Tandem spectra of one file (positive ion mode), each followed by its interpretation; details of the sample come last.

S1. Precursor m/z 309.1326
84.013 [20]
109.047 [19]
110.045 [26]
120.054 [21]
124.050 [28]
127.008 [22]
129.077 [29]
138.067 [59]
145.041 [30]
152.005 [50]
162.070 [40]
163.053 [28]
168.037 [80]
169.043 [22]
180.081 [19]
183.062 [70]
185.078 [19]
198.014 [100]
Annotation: By mass alone: 124.050 C5H6N3O+. No formula scored well. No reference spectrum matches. Retention 166 s.

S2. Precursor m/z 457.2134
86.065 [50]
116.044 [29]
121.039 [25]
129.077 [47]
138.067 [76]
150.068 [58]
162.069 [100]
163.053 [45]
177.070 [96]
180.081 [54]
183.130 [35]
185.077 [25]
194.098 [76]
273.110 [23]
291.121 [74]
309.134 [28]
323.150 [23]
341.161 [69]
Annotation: No formula scored well. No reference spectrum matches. Retention 150 s.

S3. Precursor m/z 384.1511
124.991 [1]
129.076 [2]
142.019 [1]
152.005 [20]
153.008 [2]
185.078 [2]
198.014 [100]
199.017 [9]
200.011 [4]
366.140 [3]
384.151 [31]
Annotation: No formula scored well. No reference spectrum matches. Retention 164 s.

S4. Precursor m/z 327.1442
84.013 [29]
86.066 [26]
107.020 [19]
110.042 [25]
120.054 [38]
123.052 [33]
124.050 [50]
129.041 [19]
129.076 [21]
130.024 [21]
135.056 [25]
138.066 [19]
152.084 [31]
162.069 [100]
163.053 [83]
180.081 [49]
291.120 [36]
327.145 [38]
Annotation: By mass alone: 138.066 C6H8N3O+, 124.050 C5H6N3O+. No formula scored well. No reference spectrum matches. Retention 117 s.

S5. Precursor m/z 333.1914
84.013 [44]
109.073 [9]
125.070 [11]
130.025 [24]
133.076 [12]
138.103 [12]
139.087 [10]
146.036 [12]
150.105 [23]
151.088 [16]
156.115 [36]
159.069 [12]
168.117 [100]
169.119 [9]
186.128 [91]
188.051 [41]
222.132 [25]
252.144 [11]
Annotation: By mass alone: 139.087 C7H11N2O+, 133.076 C8H9N2+. No formula scored well. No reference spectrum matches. Retention 96 s.

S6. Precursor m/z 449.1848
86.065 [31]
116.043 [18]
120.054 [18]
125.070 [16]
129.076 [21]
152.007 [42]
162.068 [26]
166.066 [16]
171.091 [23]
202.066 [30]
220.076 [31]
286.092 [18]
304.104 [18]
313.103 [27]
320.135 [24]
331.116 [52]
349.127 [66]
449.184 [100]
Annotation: By mass alone: 171.091 C11H11N2+, 166.066 C12H8N+. No formula scored well. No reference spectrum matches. Retention 123 s.

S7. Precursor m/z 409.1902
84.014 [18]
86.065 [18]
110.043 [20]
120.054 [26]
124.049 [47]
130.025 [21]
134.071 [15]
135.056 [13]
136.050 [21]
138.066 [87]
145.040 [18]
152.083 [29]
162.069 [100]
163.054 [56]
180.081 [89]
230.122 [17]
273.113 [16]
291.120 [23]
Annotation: By mass alone: 138.066 C6H8N3O+, 134.071 C7H8N3+. No formula scored well. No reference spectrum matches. Retention 97 s.

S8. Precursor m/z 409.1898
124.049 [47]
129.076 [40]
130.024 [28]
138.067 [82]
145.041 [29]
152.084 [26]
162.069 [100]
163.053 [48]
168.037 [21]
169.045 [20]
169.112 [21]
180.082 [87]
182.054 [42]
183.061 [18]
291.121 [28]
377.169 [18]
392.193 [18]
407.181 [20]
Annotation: No formula scored well. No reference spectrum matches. Retention 158 s.

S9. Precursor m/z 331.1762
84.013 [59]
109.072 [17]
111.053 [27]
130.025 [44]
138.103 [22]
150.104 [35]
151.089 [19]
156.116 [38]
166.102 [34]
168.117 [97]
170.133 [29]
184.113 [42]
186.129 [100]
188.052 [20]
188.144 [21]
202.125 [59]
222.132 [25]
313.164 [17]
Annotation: Losses from the precursor: H2O to 313.164. No formula scored well. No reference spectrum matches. Retention 76 s.

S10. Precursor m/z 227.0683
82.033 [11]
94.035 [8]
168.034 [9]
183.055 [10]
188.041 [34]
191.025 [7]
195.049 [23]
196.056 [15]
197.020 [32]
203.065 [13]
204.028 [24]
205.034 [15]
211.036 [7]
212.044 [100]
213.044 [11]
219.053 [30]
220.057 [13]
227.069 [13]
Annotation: Ion C12H12NaO3+, likely [M+Na]+ of C12H12O3; structure open. Much of the strong signal is not assigned to this ion. Retention 157 s.

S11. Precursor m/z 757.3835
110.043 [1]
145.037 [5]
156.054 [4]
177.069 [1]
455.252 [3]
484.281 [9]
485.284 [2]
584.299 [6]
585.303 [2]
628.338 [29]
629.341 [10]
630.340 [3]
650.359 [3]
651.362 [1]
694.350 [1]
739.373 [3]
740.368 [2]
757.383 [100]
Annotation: Losses from the precursor: H2O to 739.373, C5H7NO3 to 628.338. Formula candidates: C45H54N2NaO7+ (91% of fragment height). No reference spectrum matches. Retention 194 s.

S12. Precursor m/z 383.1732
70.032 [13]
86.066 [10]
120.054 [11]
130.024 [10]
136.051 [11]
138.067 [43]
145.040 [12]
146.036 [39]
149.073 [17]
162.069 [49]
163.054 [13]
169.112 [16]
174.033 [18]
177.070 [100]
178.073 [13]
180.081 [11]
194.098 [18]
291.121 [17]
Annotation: No formula scored well. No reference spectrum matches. Retention 72 s.

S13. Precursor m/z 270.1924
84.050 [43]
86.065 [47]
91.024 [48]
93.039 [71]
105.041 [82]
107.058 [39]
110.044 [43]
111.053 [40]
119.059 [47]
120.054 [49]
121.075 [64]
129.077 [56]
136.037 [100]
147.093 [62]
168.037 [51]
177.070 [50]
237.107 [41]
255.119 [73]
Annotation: No formula scored well. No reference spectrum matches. Retention 154 s.

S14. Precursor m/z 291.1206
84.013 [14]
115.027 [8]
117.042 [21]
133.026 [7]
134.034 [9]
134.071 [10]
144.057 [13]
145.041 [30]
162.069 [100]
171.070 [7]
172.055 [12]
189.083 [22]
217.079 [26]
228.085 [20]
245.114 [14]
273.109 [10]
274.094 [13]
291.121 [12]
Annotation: Losses from the precursor: NH3 to 274.094, H2O to 273.109, CH2O2 to 245.114. No formula scored well. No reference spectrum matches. Retention 186 s.

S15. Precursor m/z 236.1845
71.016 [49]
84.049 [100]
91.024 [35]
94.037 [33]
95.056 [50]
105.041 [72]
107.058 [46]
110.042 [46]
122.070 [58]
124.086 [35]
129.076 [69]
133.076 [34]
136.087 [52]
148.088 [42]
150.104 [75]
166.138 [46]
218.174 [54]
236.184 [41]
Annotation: Losses from the precursor: H2O to 218.174. No formula scored well. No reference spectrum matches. Retention 161 s.

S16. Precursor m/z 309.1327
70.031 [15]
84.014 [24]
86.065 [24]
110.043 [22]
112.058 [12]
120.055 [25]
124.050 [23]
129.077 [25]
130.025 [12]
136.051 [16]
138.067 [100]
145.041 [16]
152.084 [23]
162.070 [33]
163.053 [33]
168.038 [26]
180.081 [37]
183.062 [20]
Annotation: By mass alone: 124.050 C5H6N3O+. No formula scored well. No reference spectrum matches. Retention 135 s.

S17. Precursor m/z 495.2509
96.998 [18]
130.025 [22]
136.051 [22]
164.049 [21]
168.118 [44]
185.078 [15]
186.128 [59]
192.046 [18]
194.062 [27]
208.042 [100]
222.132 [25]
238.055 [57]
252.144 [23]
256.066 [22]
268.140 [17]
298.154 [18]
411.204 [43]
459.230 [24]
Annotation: Losses from the precursor: 2 H2O to 459.230. No formula scored well. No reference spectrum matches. Retention 116 s.

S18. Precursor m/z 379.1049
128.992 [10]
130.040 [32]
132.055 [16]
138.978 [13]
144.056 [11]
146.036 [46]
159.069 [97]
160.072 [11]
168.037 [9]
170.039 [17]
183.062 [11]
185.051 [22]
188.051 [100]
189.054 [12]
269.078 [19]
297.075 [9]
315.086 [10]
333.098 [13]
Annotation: Losses from the precursor: CH2O2 to 333.098. By mass alone: 132.055 C7H6N3+, 130.040 C7H4N3+. No formula scored well. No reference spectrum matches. Retention 167 s.

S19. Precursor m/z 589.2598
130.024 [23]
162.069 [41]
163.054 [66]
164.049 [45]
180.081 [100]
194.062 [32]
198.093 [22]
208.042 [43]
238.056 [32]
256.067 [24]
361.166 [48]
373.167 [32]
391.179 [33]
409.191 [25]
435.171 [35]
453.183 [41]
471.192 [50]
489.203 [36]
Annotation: No formula scored well. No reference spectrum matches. Retention 130 s.

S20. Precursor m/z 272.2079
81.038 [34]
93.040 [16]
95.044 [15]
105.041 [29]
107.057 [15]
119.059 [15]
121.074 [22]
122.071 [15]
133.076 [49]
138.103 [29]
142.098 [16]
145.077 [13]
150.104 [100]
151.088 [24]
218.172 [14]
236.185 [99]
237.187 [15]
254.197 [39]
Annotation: Losses from the precursor: H2O to 254.197. By mass alone: 122.071 C6H8N3+. No formula scored well. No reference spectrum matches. Retention 158 s.

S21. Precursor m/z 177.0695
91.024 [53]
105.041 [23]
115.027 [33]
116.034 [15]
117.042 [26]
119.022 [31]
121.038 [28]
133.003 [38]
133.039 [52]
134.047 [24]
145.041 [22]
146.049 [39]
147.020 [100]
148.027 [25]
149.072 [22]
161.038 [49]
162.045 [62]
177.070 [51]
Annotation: No formula scored well. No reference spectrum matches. Retention 182 s.

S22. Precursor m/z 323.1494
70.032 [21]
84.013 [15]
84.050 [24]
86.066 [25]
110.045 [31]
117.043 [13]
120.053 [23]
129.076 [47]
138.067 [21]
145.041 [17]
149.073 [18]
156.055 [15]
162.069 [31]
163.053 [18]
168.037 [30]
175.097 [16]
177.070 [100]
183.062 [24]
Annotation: By mass alone: 156.055 C9H6N3+. No formula scored well. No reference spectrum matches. Retention 135 s.

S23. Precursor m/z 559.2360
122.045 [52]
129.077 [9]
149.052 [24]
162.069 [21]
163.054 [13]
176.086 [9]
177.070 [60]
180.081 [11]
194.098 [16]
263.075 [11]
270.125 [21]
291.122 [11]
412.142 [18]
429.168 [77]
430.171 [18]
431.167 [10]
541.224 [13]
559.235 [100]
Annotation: Losses from the precursor: H2O to 541.224. Formula candidates: C31H32FN4O5+ (100% of fragment height). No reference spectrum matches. Retention 147 s.

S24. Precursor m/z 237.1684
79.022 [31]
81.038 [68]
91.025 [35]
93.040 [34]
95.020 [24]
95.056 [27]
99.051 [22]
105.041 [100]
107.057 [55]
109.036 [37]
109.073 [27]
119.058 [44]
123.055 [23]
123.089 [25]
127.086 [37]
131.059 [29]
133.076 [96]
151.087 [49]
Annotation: No formula scored well. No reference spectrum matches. Retention 193 s.

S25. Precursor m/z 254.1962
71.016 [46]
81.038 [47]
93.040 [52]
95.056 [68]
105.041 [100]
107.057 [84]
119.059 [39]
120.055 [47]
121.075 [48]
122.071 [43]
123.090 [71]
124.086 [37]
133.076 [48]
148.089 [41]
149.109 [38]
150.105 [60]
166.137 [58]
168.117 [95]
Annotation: By mass alone: 122.071 C6H8N3+. No formula scored well. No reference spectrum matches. Retention 161 s.

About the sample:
Organism or sample type: Alboleptonia adnatifolia
MS platform: impact HD
Study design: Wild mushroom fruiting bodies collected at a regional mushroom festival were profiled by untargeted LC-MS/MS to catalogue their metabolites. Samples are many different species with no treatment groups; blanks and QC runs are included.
Material: mushroom fruiting body tissue
Setting: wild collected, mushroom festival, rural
Extract: methanol
Study: Mount Pisgah Mushrooms 2019 Samples
Repository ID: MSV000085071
